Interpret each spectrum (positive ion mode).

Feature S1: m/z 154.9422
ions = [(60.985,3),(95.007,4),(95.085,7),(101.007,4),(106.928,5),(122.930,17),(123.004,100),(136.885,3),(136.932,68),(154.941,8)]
Neutral losses: H2O to 136.932. Eluted at 4.3 min.

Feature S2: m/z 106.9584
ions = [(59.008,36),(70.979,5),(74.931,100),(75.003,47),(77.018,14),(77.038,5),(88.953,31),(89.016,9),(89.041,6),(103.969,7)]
Neutral losses: CH4O to 74.931. Eluted at 4.4 min.

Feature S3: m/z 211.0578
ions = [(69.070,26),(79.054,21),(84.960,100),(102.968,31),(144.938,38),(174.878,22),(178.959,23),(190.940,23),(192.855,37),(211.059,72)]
Unassigned. Eluted at 4.4 min.

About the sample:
Organism: Mus musculus
MS platform: 6545 Q-TOF LC/MS
Health: ARDS
Extract: chloroform-methanol-water (1:3:1)
Material: bronchoalveolar lavage fluid
Latitude and longitude as deposited: 40.00 N, 83.02 W
Treatment: ARDS, sham treatment
Dataset: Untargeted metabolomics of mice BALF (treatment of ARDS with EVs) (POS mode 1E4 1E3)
